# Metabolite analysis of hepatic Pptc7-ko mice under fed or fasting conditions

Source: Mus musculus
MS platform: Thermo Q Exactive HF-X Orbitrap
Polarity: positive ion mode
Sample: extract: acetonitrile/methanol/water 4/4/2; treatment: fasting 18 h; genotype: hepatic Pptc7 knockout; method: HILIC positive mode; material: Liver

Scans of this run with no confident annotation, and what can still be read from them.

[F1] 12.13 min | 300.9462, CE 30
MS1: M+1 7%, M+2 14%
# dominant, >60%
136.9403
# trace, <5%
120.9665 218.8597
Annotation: Likely salt cluster ion: C6H9O6Na2K2+.

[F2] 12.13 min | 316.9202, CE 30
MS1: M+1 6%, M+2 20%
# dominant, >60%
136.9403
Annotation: Reads as inorganic or metal-containing ion.

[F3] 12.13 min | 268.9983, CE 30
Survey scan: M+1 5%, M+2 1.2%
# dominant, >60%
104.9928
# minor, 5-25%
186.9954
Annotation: Likely salt cluster ion: C6H9O6Na4+.

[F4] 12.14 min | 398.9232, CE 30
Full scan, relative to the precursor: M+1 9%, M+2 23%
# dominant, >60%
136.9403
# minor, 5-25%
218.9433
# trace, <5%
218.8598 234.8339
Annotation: Reads as inorganic or metal-containing ion.

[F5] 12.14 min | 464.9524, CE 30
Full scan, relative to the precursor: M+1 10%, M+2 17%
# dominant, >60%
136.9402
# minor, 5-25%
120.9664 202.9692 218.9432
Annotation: Reads as inorganic or metal-containing ion.

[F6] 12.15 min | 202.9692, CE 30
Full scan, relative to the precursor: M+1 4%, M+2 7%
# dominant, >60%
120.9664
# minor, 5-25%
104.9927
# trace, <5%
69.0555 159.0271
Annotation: Likely salt cluster ion: C2H6O6PNa2+. A better scan would help confirm this.

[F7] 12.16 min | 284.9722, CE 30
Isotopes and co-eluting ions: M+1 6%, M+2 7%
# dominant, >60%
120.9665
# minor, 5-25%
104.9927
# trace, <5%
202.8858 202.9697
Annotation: Reads as inorganic or metal-containing ion.

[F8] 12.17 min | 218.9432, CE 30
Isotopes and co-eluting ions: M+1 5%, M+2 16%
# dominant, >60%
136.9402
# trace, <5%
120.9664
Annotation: Likely salt cluster ion: C2H6O6PNaK+.

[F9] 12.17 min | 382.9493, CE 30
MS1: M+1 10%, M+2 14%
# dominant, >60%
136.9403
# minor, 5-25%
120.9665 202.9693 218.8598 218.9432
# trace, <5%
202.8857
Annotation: Reads as inorganic or metal-containing ion.

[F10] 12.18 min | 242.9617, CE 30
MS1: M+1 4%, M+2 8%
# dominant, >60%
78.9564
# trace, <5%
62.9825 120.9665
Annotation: Likely salt cluster ion: C4H7O5Na3K+.

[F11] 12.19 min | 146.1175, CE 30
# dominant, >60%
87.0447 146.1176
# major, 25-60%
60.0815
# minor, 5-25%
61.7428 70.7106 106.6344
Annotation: Composition C7H16NO2+; not identified further. The spectrum may be mixed.
Fragment ions: 146.1176 C7H16NO2+ precursor; 87.0447 C4H7O2+ (loss of C3H9N); 60.0815 C3H10N+ (loss of C4H6O2)
Ranked candidates for C7H16NO2 [M]+: Deoxycarnitine, C[N+](C)(C)CCCC(=O)O (0.41); Acetylcholine, CC(=O)OCC[N+](C)(C)C (0.32); not listed (0.27)

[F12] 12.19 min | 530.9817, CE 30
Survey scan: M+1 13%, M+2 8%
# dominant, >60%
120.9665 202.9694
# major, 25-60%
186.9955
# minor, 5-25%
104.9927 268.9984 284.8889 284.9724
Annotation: Reads as inorganic or metal-containing ion.

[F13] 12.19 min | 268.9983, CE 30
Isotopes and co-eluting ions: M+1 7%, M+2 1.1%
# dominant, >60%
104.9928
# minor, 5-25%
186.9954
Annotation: Likely salt cluster ion: C6H9O6Na4+.

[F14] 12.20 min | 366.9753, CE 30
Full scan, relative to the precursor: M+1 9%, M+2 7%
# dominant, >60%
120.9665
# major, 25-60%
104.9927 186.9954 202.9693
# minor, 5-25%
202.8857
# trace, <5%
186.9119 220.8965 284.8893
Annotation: Likely salt cluster ion: C6H12O10PNa4+.

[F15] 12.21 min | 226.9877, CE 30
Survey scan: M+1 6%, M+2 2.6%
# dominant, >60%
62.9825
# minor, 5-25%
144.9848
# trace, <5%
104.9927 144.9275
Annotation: Likely salt cluster ion: C4H7O5Na4+.

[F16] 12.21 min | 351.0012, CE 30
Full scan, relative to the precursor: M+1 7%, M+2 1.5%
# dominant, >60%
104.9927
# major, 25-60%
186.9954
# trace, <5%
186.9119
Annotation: Likely salt cluster ion: C8H12O8Na5+.

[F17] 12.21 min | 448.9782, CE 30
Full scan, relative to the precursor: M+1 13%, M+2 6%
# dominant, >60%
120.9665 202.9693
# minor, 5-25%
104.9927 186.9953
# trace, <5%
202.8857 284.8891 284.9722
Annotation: Reads as inorganic or metal-containing ion.

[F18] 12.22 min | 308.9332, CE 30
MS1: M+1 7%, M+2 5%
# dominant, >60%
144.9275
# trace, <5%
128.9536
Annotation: Reads as inorganic or metal-containing ion.

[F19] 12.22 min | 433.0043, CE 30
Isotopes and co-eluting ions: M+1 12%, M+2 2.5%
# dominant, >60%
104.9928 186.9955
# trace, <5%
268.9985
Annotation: Likely salt cluster ion: C10H15O10Na6+.

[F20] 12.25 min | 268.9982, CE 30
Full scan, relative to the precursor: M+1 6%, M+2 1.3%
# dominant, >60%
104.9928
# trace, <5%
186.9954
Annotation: Likely salt cluster ion: C6H9O6Na4+.

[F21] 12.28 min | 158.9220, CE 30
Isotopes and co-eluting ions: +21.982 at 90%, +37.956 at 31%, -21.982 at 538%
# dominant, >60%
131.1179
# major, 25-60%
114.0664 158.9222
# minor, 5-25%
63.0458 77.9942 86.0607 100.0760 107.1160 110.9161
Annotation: No annotation.

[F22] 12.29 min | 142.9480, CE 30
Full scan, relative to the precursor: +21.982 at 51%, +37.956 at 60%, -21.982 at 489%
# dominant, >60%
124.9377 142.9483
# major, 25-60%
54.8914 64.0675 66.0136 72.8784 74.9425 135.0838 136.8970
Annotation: Reads as inorganic or metal-containing ion.

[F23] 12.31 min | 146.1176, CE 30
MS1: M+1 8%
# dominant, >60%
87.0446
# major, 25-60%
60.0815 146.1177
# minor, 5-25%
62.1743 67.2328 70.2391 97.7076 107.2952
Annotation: Composition C7H16NO2+; not identified further.
Fragment ions: 146.1177 C7H16NO2+ precursor; 87.0446 C4H7O2+ (loss of C3H9N); 60.0815 C3H10N+ (loss of C4H6O2)
Ranked candidates for C7H16NO2 [M]+: Deoxycarnitine, C[N+](C)(C)CCCC(=O)O (0.41); Acetylcholine, CC(=O)OCC[N+](C)(C)C (0.32); not listed (0.27)

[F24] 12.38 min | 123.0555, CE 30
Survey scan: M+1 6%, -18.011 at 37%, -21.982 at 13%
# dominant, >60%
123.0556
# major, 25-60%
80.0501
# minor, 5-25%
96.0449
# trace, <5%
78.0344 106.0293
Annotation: [M+H]+ of C6H6N2O; best candidate, uncertain: Nicotinamide, NC(=O)c1cccnc1. Class: Pyridines and derivatives.
Fragment ions: 123.0556 C6H7N2O+ precursor; 106.0293 C6H4NO+ (loss of NH3); 96.0449 C5H6NO+ (loss of HCN); 80.0501 C5H6N+ (loss of HNCO)
Ranked candidates for C6H6N2O [M+H]+: Nicotinamide, NC(=O)c1cccnc1 (0.65); not listed (0.35)

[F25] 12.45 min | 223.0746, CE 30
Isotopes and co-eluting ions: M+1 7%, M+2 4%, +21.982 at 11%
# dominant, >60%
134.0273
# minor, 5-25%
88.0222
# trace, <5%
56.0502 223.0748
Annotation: [M+H]+ of C7H14N2O4S, probably Cystathionine, NC(CCSCC(N)C(=O)O)C(=O)O. Class: Carboxylic acids and derivatives.
Fragment ions: 223.0748 C7H15N2O4S+ precursor; 134.0273 C4H8NO2S+ (loss of C3H7NO2); 88.0222 C3H6NS+; 56.0502 C3H6N+
Ranked candidates for C7H14N2O4S [M+H]+: Cystathionine, NC(CCSCC(N)C(=O)O)C(=O)O (0.88); not listed (0.12)

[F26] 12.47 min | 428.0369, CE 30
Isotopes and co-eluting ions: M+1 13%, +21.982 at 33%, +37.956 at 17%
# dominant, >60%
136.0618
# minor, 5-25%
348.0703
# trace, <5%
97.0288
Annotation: [M+H]+ of C10H15N5O10P2; best candidate, uncertain: Adenosine 5'-diphosphate, Nc1ncnc2c1ncn2C1OC(COP(=O)(O)OP(=O)(O)O)C(O)C1O. Class: Purine nucleotides.
Fragment ions: 348.0703 C10H15N5O7P+ (loss of HPO3); 136.0618 C5H6N5+
Ranked candidates for C10H15N5O10P2 [M+H]+: Adenosine 5'-diphosphate, Nc1ncnc2c1ncn2C1OC(COP(=O)(O)OP(=O)(O)O)C(O)C1O (0.69); Adenosine 3',5'-diphosphate, Nc1ncnc2c1ncn2C1OC(COP(=O)(O)O)C(OP(=O)(O)O)C1O (0.05); not listed (0.26)

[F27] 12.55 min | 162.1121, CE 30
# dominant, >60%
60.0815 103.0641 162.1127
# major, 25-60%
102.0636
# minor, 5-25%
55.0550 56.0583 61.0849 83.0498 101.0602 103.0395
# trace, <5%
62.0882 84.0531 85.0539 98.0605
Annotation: Composition C7H16NO3+; not identified further. The spectrum may be mixed.

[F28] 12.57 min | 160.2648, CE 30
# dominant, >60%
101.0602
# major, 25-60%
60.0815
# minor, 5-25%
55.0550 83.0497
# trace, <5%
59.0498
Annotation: No confident match or formula. The spectrum may be mixed.

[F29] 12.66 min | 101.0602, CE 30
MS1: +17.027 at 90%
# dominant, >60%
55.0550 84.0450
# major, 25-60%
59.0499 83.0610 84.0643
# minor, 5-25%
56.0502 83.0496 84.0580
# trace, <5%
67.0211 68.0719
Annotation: Likely formula C5H8O2 ([M+H]+, ion C5H9O2+).
